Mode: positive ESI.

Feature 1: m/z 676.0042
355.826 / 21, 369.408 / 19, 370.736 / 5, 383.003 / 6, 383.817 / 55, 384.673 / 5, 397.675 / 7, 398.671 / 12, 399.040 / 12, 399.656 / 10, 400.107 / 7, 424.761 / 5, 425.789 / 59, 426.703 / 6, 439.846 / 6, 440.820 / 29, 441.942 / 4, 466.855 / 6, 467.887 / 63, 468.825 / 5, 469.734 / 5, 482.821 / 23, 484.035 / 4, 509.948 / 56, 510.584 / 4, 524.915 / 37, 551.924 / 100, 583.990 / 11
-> Reads as inorganic or metal-containing ion. tR 2893 s.

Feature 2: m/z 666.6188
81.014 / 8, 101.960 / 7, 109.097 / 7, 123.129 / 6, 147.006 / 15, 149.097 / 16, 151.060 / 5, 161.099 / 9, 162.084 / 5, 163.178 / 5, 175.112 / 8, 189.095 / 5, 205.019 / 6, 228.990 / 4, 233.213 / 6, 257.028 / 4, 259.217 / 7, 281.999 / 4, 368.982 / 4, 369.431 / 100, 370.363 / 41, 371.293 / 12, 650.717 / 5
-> Composition C45H80NO2+; not identified further. A better scan would help confirm this. tR 2893 s.

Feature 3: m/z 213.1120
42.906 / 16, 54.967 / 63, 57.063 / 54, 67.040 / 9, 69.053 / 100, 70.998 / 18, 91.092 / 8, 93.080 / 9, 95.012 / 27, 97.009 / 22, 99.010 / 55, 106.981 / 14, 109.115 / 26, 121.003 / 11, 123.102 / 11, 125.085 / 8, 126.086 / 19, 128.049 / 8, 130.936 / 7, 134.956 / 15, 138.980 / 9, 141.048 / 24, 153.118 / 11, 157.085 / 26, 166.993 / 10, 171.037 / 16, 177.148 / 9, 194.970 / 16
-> Best ion formula, uncertain: C11H17O4+. Much of the strong signal is not assigned to this ion. tR 2893 s.

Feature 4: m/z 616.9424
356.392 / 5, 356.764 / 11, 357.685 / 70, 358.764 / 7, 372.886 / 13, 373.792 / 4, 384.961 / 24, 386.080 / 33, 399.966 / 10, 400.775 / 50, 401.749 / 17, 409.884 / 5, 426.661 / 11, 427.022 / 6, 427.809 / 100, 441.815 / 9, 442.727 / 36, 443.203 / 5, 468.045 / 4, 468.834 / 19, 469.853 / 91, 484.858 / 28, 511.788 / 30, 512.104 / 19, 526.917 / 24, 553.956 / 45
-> Reads as inorganic or metal-containing ion. tR 2893 s.

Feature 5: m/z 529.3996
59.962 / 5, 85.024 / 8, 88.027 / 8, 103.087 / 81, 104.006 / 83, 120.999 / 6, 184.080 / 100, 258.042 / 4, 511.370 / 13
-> Best ion formula, uncertain: C32H53N2O4+. tR 2893 s.

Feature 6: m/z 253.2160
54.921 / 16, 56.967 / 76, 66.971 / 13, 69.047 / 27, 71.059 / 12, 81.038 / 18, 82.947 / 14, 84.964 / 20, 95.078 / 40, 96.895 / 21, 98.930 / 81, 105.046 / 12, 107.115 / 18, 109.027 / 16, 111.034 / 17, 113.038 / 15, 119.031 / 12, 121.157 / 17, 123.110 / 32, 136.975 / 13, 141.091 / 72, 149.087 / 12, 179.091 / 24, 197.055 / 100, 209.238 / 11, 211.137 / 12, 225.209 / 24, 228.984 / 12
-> Best ion formula, uncertain: C16H29O2+. Much of the strong signal is not assigned to this ion. tR 2893 s.

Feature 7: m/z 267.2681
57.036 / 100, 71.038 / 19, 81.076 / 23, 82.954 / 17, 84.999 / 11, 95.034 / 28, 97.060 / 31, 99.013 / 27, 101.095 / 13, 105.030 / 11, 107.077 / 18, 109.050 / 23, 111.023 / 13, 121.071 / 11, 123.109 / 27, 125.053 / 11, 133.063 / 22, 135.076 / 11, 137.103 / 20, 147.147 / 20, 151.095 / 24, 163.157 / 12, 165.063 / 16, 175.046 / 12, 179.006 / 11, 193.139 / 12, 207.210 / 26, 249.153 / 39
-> Best ion formula, uncertain: C18H35O+. Much of the strong signal is not assigned to this ion. tR 2893 s.

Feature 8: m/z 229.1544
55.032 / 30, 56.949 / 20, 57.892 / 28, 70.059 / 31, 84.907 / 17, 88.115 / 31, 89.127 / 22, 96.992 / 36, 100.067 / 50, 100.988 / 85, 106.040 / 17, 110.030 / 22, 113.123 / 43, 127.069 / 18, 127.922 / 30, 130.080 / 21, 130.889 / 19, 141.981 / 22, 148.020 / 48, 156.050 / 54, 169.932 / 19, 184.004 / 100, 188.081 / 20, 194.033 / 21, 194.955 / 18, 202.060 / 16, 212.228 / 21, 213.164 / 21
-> Best ion formula, uncertain: C11H21N2O3+. A better scan would help confirm this. Much of the strong signal is not assigned to this ion. tR 2894 s.

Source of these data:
Source: Homo sapiens
Acquired on: Orbitrap Eclipse
Sample: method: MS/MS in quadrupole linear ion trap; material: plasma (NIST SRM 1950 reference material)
Study: Maximizing MS/MS Acquisition for Lipidomics Using Capillary Separation and Orbitrap Tribrid Mass Spectrometer
Tags: lipidomics, nanoLC, tribrid instrument
